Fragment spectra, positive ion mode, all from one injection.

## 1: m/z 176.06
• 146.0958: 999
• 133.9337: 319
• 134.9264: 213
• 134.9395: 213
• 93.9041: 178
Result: Reads as inorganic or metal-containing ion. This scan alone may not settle the call. Retention 16.3 min.

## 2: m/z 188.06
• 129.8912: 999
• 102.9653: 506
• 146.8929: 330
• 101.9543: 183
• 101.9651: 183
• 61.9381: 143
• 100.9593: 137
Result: Reads as inorganic or metal-containing ion. Retention 16.3 min.

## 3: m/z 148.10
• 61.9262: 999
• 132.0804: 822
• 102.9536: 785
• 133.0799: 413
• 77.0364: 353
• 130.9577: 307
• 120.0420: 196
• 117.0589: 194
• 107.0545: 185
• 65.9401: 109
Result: Reads as inorganic or metal-containing ion. This scan alone may not settle the call. Retention 16.3 min.

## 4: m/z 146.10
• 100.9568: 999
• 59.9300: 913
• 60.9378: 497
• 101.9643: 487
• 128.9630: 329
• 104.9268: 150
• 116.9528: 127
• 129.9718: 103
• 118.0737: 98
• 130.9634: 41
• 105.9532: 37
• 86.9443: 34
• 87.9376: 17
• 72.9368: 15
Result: Reads as inorganic or metal-containing ion. Retention 16.3 min.

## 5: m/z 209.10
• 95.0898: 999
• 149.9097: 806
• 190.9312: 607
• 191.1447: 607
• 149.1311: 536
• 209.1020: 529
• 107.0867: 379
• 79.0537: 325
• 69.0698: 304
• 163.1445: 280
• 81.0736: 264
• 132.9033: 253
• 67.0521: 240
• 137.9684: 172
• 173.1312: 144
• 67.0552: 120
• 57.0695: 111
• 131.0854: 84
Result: Reads as inorganic or metal-containing ion. This scan alone may not settle the call. Retention 16.3 min.

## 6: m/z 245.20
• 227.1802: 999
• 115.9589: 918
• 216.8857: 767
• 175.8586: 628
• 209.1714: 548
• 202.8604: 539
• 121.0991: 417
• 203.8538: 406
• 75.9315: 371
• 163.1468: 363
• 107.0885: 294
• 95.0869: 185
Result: Reads as inorganic or metal-containing ion. This scan alone may not settle the call. Retention 16.3 min.

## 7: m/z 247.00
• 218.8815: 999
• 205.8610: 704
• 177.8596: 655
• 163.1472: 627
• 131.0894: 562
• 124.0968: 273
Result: Reads as inorganic or metal-containing ion. This scan alone may not settle the call. Retention 16.3 min.

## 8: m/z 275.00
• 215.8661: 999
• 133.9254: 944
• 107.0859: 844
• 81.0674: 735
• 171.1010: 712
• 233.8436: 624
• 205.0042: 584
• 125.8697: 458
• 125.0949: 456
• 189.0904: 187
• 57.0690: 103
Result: Reads as inorganic or metal-containing ion. This scan alone may not settle the call. Retention 16.3 min.

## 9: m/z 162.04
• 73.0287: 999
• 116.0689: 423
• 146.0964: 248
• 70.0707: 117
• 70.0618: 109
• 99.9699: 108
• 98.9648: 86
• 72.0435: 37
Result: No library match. No confident formula. By mass alone: 73.0287 C3H5O2+. Retention 16.3 min.

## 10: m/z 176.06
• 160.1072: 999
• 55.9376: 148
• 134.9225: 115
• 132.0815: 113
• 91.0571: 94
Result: Reads as inorganic or metal-containing ion. This scan alone may not settle the call. Retention 16.3 min.

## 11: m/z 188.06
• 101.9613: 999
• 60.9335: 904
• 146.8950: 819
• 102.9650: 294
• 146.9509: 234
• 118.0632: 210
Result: Reads as inorganic or metal-containing ion. Retention 16.3 min.

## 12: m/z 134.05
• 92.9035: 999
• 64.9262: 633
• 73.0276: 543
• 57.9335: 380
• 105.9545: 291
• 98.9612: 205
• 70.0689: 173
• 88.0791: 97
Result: Reads as inorganic or metal-containing ion. Retention 16.3 min.

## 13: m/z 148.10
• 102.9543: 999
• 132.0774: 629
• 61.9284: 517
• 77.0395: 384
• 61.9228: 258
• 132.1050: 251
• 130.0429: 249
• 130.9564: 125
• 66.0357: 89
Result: Reads as inorganic or metal-containing ion. This scan alone may not settle the call. Retention 16.3 min.

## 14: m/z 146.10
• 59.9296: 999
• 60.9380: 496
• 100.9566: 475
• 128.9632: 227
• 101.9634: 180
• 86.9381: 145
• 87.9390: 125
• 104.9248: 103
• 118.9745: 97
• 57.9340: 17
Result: Reads as inorganic or metal-containing ion. Retention 16.3 min.

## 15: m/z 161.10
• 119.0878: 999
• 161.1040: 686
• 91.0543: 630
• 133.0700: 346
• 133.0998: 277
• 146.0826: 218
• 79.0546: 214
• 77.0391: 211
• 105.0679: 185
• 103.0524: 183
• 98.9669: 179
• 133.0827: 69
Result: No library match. No confident formula. Retention 16.3 min.

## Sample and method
Species: Mus musculus
MS platform: ABI Sciex 5600 TripleTOF
Material: serum
Genotype: Ahr knockout (Ahr-/-)
Treatment: none (chow diet)
This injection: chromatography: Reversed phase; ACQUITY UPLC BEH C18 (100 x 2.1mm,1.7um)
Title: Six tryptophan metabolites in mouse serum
